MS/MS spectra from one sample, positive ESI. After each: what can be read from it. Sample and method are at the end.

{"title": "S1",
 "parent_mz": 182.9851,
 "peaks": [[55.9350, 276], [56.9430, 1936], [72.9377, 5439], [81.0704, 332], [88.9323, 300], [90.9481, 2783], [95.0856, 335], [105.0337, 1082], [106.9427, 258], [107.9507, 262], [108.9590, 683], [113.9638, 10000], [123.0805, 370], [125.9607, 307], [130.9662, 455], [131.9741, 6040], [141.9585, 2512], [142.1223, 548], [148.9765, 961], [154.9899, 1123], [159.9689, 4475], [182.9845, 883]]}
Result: Reads as inorganic or metal-containing ion. Eluted at 5.5 min.

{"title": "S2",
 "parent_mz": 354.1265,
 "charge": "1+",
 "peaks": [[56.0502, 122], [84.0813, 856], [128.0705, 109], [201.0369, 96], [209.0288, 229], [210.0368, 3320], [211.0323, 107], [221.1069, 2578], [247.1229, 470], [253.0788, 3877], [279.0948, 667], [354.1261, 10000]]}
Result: Likely formula C19H19N3O2S ([M+H]+, ion C19H20N3O2S+). Likely class: Benzothiazepines. Eluted at 5.6 min.
Chance of each structure for C19H19N3O2S [M+H]+: O=C(O)CN1CCN(C2=Nc3ccccc3Sc3ccccc32)CC1 (in silico) 0.20; other 0.80
Peak formulas, by exact mass: 354.1261 precursor; 279.0948 C17H15N2S+; 247.1229 C17H15N2+; 221.1069 C15H13N2+; 210.0368 C13H8NS+; 84.0813 C5H10N+

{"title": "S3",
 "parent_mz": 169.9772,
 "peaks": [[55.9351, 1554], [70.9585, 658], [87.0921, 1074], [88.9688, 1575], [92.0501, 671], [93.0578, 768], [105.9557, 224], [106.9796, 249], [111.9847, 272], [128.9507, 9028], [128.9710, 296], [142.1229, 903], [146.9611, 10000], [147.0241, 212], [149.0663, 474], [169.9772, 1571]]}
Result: Reads as inorganic or metal-containing ion. Eluted at 5.5 min.

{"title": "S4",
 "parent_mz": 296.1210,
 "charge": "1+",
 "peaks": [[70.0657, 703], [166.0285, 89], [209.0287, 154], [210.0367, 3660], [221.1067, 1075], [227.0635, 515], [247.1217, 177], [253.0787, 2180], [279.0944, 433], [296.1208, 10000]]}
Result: c1ccc2c(c1)N=C(N1CCNCC1)c1ccccc1S2; C17H17N3S, [M+H]+. No standard was run. Eluted at 5.5 min.

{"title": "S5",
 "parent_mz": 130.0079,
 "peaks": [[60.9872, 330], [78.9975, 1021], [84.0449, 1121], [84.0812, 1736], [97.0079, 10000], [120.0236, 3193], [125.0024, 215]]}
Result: Likely aluminium adduct ion: AlC3H5NO3+. Eluted at 5.5 min.

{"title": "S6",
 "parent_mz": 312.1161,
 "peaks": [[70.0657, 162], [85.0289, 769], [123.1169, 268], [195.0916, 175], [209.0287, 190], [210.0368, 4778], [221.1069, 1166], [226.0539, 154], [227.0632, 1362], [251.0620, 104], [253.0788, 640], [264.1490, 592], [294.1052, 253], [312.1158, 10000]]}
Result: Tentatively 6-piperazin-1-ylbenzo[b][1,4]benzothiazepine 11-oxide, O=S1c2ccccc2N=C(N2CCNCC2)c2ccccc21 (C17H17N3OS, [M+H]+). Likely class: Benzothiazepines. Eluted at 5.6 min.
Chance of each structure for C17H17N3OS [M+H]+: 6-piperazin-1-ylbenzo[b][1,4]benzothiazepine 11-oxide, O=S1c2ccccc2N=C(N2CCNCC2)c2ccccc21 0.50; ON1CCN(C2=Nc3ccccc3Sc3ccccc32)CC1 (in silico) 0.03; other 0.47
Peak formulas, by exact mass: 312.1158 precursor; 210.0368 C13H8NS+

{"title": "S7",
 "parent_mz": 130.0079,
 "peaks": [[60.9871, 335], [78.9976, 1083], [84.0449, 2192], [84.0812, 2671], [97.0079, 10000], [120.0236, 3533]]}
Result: Likely aluminium adduct ion: AlC3H5NO3+. Eluted at 5.6 min.

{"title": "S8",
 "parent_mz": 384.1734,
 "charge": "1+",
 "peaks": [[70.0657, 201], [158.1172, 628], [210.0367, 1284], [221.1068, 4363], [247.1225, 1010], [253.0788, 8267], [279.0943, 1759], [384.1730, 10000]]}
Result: Quetiapine, OCCOCCN1CCN(C2=Nc3ccccc3Sc3ccccc32)CC1; C21H25N3O2S, [M+H]+. No standard was run. Eluted at 5.5 min.

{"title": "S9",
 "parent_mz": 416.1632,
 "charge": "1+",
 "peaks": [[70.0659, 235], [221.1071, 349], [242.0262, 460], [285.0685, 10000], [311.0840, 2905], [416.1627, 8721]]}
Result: Likely formula C21H25N3O4S ([M+H]+, ion C21H26N3O4S+). Eluted at 5.4 min.

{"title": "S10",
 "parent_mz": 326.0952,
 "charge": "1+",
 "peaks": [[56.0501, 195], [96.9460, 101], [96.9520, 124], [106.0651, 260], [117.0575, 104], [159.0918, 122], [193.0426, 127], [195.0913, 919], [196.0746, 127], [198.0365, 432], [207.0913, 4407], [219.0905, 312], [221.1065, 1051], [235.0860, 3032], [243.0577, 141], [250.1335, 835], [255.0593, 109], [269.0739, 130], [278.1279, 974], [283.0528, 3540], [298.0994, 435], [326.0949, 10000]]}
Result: Ion formula probably C17H16N3O2S+. Eluted at 5.6 min.

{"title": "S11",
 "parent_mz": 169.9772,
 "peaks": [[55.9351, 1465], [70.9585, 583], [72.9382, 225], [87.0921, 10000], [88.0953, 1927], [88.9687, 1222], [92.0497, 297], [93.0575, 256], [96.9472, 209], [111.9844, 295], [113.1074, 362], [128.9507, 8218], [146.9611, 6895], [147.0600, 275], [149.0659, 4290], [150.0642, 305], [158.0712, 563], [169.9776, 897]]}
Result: Reads as inorganic or metal-containing ion. Eluted at 5.4 min.

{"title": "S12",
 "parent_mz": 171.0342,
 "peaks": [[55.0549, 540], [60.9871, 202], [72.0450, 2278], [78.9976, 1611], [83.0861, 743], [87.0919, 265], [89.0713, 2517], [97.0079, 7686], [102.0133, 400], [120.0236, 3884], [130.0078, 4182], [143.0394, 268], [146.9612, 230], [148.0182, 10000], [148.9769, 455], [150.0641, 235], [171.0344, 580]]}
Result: Unassigned. Eluted at 5.4 min.

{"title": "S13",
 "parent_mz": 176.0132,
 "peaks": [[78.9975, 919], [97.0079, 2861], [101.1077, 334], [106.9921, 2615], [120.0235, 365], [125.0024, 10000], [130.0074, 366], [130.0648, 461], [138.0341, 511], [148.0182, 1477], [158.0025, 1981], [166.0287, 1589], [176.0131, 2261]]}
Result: Precursor loses H2O to 158.0025, CO to 148.0182. Eluted at 5.5 min.

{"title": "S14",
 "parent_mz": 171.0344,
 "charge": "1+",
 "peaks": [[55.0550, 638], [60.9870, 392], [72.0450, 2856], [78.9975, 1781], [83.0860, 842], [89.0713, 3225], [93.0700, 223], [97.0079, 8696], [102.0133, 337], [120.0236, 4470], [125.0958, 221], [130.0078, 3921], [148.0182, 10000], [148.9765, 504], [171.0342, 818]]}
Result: No confident match or formula. Eluted at 5.6 min.

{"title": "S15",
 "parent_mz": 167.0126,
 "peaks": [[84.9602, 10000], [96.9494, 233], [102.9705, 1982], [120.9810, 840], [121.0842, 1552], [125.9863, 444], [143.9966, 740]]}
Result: Reads as inorganic or metal-containing ion. Eluted at 5.5 min.

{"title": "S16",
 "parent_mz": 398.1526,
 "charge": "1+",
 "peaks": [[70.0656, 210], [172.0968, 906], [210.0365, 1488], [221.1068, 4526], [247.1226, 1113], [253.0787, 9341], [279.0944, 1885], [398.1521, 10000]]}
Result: Ion formula C21H24N3O3S+; adduct and structure open. Eluted at 5.6 min.

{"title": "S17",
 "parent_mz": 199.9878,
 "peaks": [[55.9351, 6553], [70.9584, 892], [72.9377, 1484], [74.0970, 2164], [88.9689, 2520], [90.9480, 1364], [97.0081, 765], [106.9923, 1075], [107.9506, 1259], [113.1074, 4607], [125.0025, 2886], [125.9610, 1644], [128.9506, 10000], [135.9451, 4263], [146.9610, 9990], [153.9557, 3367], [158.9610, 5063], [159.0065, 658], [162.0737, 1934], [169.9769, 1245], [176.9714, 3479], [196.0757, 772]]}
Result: Reads as inorganic or metal-containing ion. Eluted at 5.5 min.

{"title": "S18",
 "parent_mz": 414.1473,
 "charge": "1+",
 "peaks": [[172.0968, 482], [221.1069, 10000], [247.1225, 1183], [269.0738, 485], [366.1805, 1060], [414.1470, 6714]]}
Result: Likely formula C21H23N3O4S ([M+H]+, ion C21H24N3O4S+). Eluted at 5.4 min.

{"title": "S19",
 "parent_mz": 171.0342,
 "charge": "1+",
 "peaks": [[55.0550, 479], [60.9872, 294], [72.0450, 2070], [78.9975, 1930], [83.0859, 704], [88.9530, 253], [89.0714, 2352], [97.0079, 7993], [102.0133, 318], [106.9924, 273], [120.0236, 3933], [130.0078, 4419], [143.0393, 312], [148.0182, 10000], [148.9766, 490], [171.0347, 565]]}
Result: Unknown. Eluted at 5.5 min.

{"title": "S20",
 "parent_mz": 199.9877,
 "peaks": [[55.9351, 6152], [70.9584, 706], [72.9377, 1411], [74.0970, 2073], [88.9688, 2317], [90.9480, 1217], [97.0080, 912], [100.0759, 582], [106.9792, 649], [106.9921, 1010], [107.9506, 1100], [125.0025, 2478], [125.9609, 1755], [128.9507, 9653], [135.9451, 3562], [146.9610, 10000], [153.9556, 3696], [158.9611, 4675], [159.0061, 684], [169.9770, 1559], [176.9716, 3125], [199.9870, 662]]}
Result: Reads as inorganic or metal-containing ion. Eluted at 5.5 min.

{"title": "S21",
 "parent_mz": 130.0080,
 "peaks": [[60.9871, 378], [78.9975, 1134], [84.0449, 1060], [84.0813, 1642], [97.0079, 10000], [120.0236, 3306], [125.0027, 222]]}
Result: Likely aluminium adduct ion: AlC3H5NO3+. Eluted at 5.4 min.

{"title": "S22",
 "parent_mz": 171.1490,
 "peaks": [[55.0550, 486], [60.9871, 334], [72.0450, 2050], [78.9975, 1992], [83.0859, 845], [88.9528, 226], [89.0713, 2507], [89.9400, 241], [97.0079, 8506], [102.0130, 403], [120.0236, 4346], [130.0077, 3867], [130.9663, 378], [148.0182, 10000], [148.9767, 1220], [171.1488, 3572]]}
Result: Likely formula C9H18N2O ([M+H]+, ion C9H19N2O+). Much of the strong signal is not assigned to this ion. Eluted at 5.5 min.

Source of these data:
Species: Homo sapiens
Study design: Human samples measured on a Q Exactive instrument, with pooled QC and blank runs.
Method: Q Exactive
Project: data grenoble-08-06-2020-blabla
